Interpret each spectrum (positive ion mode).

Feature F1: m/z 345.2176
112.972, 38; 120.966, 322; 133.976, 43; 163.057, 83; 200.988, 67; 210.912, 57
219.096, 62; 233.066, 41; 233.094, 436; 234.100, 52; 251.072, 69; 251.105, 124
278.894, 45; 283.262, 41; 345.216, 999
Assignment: Composition C16H35NaO4P+; not identified further. A better scan would help confirm this. Retention 7.8 min.

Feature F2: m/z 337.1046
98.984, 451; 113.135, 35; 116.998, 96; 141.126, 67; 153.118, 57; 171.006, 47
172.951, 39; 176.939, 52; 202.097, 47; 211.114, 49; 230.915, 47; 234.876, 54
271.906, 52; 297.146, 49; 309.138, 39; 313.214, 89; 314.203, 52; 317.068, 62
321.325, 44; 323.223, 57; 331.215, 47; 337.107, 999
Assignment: Ion formula probably C18H18NaO5+. This ion alone may not settle the call. Retention 7.8 min.

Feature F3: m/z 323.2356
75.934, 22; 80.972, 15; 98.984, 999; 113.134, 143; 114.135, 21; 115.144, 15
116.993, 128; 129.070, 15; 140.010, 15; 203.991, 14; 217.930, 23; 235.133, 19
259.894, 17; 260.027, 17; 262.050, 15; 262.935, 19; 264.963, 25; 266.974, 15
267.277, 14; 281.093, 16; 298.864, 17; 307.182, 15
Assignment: Tentatively Bis(2-ethylhexyl) phosphate, CCCCC(CC)COP(=O)(O)OCC(CC)CCCC or a related isomer (C16H35O4P, [M+H]+). Likely class: Organic phosphoric acids and derivatives. A better scan would help confirm this. Retention 7.9 min.
Assigned peaks: m/z 98.984 H4O4P+
Chance of each structure for C16H35O4P [M+H]+: Bis(2-ethylhexyl) phosphate, CCCCC(CC)COP(=O)(O)OCC(CC)CCCC 0.27; none of these 0.73

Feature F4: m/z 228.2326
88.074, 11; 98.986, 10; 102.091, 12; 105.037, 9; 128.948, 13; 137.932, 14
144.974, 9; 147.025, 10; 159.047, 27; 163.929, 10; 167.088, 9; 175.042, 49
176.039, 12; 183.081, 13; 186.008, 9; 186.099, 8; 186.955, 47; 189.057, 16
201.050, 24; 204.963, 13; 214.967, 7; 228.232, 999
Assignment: Ion formula probably C14H30NO+. A better scan would help confirm this. Retention 7.9 min.

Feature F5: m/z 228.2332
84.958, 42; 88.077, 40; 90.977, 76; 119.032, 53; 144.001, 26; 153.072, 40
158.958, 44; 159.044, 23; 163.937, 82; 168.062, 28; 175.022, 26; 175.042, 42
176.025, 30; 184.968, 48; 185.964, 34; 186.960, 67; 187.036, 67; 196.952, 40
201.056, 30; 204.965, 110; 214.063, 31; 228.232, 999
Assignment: Ion formula probably C14H30NO+. A better scan would help confirm this. Retention 8.0 min.

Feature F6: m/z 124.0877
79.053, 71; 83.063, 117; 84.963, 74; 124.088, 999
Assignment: Ion formula probably C6H10N3+. A better scan would help confirm this. Retention 8.0 min.

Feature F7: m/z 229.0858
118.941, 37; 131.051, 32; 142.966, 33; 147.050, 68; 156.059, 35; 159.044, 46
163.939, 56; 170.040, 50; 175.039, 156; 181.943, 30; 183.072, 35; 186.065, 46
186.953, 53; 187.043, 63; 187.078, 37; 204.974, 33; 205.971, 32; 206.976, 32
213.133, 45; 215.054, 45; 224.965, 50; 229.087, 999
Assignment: Ion formula probably C14H13O3+. Retention 8.1 min.

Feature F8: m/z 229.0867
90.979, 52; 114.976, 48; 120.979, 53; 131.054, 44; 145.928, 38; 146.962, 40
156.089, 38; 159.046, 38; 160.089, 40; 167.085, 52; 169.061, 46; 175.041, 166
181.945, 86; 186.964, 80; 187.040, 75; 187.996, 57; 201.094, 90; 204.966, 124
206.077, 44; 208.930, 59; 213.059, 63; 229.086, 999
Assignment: Ion formula probably C14H13O3+. Retention 8.1 min.

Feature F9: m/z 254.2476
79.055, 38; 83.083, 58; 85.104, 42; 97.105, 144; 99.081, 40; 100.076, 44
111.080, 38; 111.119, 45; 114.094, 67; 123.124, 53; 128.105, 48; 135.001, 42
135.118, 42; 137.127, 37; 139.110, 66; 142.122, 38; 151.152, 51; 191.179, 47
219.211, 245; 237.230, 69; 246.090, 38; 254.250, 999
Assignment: Tentatively the lipid FA 16:1 amide (C16H31NO, [M+H]+). Retention 8.2 min.

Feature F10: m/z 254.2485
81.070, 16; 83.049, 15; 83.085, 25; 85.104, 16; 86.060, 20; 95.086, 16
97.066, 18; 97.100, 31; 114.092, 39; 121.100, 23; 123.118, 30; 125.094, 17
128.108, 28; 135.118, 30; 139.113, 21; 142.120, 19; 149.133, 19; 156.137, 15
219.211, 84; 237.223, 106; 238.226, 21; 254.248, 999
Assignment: Composition C16H32NO+; not identified further. Likely class: Fatty Acyls. Retention 8.3 min.
Assigned peaks: m/z 81.070 C6H9+; m/z 83.049 C5H7O+; m/z 83.085 C6H11+; m/z 86.060 C4H8NO+; m/z 95.086 C7H11+; m/z 97.100 C7H13+; m/z 114.092 C6H12NO+; m/z 121.100 C9H13+; m/z 123.118 C9H15+; m/z 135.118 C10H15+; m/z 156.137 C9H18NO+ (C7H14 lost); m/z 219.211 C16H27+ (H2O + NH3 lost); m/z 254.248 C16H32NO+ (precursor)

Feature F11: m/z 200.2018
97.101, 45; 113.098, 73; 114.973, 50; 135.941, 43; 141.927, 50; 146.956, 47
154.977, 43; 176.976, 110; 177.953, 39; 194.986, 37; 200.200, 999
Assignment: Ion formula probably C12H26NO+. A better scan would help confirm this. Retention 8.3 min.

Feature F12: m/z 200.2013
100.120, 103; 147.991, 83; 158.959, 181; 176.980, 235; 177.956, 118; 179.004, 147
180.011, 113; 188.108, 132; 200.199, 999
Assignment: Ion formula probably C12H26NO+. Retention 8.3 min.

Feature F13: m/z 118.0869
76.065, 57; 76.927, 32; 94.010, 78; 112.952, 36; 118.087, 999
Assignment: Ion formula probably C5H12NO2+. Retention 8.5 min.

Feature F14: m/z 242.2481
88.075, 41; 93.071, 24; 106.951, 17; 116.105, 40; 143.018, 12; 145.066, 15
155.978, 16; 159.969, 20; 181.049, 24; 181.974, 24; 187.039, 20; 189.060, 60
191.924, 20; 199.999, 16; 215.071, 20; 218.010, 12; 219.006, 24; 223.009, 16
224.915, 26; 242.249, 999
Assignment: Small ions: 88.075 C4H10NO+. Retention 8.5 min.

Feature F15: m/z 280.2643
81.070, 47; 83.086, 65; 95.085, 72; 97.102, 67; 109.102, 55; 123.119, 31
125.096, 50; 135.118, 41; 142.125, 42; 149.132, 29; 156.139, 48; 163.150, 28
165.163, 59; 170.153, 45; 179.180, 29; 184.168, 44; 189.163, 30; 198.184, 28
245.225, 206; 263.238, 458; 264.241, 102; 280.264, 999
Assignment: Tentatively the lipid FA 18:2 amide (C18H33NO, [M+H]+). Retention 8.6 min.
Assigned peaks: m/z 81.070 C6H9+; m/z 83.086 C6H11+; m/z 95.085 C7H11+; m/z 97.102 C7H13+; m/z 109.102 C8H13+; m/z 125.096 C8H13O+; m/z 135.118 C10H15+; m/z 149.132 C11H17+; m/z 156.139 C9H18NO+; m/z 165.163 C12H21+; m/z 170.153 C10H20NO+; m/z 179.180 C13H23+; m/z 184.168 C11H22NO+ (C7H12 lost); m/z 198.184 C12H24NO+ (C6H10 lost); m/z 245.225 C18H29+ (H2O + NH3 lost); m/z 263.238 C18H31O+ (NH3 lost); m/z 280.264 C18H34NO+ (precursor)

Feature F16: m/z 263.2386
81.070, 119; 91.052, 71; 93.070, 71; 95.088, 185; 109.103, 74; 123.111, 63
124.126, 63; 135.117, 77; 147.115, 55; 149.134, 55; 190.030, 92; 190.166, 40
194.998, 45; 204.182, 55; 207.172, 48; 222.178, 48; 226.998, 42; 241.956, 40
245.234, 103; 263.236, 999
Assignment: Composition C18H31O+; not identified further. A better scan would help confirm this. Retention 8.6 min.

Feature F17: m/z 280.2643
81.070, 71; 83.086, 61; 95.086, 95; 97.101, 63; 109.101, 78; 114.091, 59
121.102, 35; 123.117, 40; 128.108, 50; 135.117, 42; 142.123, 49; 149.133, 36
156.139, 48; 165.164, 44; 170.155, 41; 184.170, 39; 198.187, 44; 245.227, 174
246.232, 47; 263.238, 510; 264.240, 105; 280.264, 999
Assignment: Ion formula probably C18H34NO+. Retention 8.6 min.
Assigned peaks: m/z 81.070 C6H9+; m/z 83.086 C6H11+; m/z 95.086 C7H11+; m/z 97.101 C7H13+; m/z 109.101 C8H13+; m/z 114.091 C6H12NO+; m/z 121.102 C9H13+; m/z 123.117 C9H15+; m/z 128.108 C7H14NO+; m/z 135.117 C10H15+; m/z 142.123 C8H16NO+; m/z 149.133 C11H17+; m/z 156.139 C9H18NO+; m/z 165.164 C12H21+; m/z 170.155 C10H20NO+; m/z 184.170 C11H22NO+ (C7H12 lost); m/z 198.187 C12H24NO+ (C6H10 lost); m/z 245.227 C18H29+ (H2O + NH3 lost); m/z 263.238 C18H31O+ (NH3 lost); m/z 280.264 C18H34NO+ (precursor)

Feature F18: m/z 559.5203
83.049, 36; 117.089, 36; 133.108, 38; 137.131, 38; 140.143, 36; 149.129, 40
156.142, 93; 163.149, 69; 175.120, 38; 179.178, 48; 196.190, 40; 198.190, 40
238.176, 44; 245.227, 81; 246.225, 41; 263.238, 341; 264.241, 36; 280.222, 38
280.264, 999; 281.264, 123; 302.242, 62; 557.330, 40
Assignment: Tentatively the lipid FA 18:2 amide (C18H33NO, [2M+H]+). This ion alone may not settle the call. Retention 8.7 min.
Assigned peaks: m/z 149.129 C6H17N2O2+; m/z 163.149 C12H19+; m/z 179.178 C13H23+; m/z 245.227 C18H29+; m/z 263.238 C18H31O+; m/z 280.264 C18H34NO+

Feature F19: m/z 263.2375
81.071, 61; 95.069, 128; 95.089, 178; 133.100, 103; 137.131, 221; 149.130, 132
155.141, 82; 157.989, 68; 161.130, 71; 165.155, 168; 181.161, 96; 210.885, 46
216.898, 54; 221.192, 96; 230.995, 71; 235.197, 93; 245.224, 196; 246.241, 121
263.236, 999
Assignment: Ion formula probably C18H31O+. Retention 8.7 min.

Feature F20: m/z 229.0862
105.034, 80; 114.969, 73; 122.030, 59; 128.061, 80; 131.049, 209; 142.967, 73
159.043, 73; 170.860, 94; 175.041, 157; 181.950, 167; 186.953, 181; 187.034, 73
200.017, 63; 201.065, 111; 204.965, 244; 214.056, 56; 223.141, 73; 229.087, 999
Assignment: Composition C14H13O3+; not identified further. A better scan would help confirm this. Retention 8.7 min.

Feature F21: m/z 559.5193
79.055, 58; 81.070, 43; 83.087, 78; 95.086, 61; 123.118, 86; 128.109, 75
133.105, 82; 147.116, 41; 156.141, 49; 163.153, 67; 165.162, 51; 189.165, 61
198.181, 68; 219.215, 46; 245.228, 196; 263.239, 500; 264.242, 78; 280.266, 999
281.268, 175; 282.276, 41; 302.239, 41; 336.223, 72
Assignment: Ion formula probably C36H67N2O2+. This ion alone may not settle the call. Retention 8.8 min.

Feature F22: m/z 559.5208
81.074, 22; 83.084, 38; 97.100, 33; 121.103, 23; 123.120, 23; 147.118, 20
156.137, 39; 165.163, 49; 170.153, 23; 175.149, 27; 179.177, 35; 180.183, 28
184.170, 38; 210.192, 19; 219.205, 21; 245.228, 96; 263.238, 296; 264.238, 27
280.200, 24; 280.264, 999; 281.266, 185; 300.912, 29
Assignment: Probably FA 18:2 amide, C18H33NO, as [2M+H]+. This ion alone may not settle the call. Retention 8.8 min.
Assigned peaks: m/z 165.163 C12H21+; m/z 245.228 C18H29+; m/z 263.238 C18H31O+; m/z 280.264 C18H34NO+

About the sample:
Organism or sample type: Citrus sinensis
Acquired on: maXis 4G
Preparation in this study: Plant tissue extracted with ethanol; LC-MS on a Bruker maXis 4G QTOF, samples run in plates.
Material: Leaf
Hlb disease rating: 1
Health: Survivor
Genotype: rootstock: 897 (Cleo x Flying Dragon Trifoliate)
Strain: Ruby Red
Project: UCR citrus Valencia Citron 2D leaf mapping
